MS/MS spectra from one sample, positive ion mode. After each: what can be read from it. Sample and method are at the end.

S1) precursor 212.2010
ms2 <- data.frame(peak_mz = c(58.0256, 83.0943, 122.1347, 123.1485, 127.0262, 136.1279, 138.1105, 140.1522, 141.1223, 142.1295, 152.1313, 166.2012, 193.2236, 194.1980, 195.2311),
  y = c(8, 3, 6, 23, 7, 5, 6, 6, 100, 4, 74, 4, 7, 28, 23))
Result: Best ion formula, uncertain: C13H26NO+. Much of the strong signal is not assigned to this ion. Retention time: 29.9 min.

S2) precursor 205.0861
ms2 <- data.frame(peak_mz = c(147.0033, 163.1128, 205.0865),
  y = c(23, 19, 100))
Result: Best ion formula, uncertain: C12H13O3+. This scan alone may not settle the call. Retention time: 29.9 min.

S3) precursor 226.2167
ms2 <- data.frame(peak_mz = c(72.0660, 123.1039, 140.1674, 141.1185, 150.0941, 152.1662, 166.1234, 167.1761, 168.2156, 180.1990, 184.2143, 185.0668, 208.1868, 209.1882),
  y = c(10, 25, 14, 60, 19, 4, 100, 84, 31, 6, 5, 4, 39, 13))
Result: Best ion formula, uncertain: C14H28NO+. This scan alone may not settle the call. Much of the strong signal is not assigned to this ion. Retention time: 30.0 min.

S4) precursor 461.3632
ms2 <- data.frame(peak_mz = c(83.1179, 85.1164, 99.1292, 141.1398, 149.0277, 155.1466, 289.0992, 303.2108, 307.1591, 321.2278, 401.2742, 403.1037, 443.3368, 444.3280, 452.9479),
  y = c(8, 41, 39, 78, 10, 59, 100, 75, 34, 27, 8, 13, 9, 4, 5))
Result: Best ion formula, uncertain: C29H49O4+. Another ion of the same compound would help confirm this. Much of the strong signal is not assigned to this ion. Retention time: 30.0 min.

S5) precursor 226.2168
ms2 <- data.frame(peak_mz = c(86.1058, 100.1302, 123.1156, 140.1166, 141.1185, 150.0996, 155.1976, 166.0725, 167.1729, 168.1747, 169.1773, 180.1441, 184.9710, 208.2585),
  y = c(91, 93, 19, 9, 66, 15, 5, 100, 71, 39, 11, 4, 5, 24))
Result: Fragments with one fitting formula: 168.1747 C11H22N+. Retention time: 30.1 min.

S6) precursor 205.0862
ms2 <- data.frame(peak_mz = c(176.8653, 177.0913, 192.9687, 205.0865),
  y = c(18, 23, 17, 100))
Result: Best ion formula, uncertain: C12H13O3+. Retention time: 30.1 min.

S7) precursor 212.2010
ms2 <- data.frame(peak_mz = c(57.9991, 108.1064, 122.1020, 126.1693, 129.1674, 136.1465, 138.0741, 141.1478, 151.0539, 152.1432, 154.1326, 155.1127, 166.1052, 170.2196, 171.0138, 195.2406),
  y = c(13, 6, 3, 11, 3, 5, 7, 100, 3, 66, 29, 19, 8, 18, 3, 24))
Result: Likely formula C13H25NO ([M+H]+, ion C13H26NO+). Much of the strong signal is not assigned to this ion. Retention time: 30.2 min.

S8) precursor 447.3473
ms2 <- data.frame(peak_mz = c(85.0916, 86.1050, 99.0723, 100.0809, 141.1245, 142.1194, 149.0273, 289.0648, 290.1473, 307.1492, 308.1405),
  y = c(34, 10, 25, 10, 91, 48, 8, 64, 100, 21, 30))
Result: Best ion formula, uncertain: C28H47O4+. Much of the strong signal is not assigned to this ion. Retention time: 30.3 min.

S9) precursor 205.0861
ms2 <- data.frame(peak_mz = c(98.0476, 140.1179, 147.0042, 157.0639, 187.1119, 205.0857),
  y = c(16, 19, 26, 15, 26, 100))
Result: Best ion formula, uncertain: C12H13O3+. This scan alone may not settle the call. Retention time: 30.3 min.

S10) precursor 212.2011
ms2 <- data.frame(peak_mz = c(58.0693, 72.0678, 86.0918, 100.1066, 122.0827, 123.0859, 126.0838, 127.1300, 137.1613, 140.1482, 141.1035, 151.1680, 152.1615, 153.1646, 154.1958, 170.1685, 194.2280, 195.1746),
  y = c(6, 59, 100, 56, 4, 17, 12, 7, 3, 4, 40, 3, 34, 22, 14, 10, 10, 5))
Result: Best ion formula, uncertain: C13H26NO+. Much of the strong signal is not assigned to this ion. Retention time: 30.4 min.

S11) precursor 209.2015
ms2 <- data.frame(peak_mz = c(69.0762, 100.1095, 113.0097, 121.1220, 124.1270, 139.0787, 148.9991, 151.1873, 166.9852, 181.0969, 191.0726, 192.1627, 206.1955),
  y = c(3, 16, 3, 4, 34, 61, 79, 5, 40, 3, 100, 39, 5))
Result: Reads as siloxane background ion. This scan alone may not settle the call. Retention time: 30.5 min.

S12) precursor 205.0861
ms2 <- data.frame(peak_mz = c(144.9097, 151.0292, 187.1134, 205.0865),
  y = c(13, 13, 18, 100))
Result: Best ion formula, uncertain: C12H13O3+. Retention time: 30.5 min.

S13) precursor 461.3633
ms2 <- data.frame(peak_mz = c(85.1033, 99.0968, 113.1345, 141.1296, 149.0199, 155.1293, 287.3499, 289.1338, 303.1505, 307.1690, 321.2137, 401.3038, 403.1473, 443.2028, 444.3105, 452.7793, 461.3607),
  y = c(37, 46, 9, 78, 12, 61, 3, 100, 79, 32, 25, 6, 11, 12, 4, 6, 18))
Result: Best ion formula, uncertain: C29H49O4+. Another ion of the same compound would help confirm this. Much of the strong signal is not assigned to this ion. Retention time: 30.6 min.

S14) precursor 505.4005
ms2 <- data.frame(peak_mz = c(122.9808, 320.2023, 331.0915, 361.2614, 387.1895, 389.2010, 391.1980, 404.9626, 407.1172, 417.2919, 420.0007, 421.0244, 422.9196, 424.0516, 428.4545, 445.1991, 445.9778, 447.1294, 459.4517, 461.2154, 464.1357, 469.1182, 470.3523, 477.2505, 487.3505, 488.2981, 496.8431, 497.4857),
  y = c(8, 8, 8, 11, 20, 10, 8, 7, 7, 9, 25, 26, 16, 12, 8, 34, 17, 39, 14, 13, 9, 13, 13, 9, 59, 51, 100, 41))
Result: Best ion formula, uncertain: C30H53N2O4+. This scan alone may not settle the call. Much of the strong signal is not assigned to this ion. Retention time: 30.6 min.

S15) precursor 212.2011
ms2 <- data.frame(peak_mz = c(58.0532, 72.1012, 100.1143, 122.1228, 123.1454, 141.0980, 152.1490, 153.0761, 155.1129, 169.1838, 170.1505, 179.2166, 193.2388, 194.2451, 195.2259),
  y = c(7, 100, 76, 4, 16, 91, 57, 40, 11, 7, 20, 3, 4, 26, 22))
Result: Best ion formula, uncertain: C13H26NO+. Much of the strong signal is not assigned to this ion. Retention time: 30.6 min.

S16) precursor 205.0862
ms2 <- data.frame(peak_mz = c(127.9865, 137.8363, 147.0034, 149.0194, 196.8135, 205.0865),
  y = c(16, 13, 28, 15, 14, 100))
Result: Best ion formula, uncertain: C12H13O3+. Retention time: 30.7 min.

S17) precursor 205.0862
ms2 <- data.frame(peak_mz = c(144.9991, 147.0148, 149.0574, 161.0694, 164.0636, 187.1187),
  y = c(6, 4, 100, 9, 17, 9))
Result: Best ion formula, uncertain: C12H13O3+. This scan alone may not settle the call. Much of the strong signal is not assigned to this ion. Retention time: 30.7 min.

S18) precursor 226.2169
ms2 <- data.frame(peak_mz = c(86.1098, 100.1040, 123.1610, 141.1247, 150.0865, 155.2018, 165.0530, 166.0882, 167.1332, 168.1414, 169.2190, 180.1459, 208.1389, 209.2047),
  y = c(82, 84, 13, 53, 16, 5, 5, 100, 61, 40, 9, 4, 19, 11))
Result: Best ion formula, uncertain: C14H28NO+. This scan alone may not settle the call. Much of the strong signal is not assigned to this ion. Retention time: 30.7 min.

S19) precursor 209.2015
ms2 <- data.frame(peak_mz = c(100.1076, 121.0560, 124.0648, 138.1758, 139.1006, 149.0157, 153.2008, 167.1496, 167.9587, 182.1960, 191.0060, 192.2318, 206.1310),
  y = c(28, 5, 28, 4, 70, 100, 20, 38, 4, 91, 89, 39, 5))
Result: Reads as siloxane background ion. This scan alone may not settle the call. Retention time: 30.9 min.

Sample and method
Instrument: LTQ Velos ETD
Study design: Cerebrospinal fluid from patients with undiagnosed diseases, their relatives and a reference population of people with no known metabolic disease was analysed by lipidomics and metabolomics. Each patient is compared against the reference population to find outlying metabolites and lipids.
Method: LC-MS/MS lipidomics, positive mode
Run type: pooled QC
Dataset: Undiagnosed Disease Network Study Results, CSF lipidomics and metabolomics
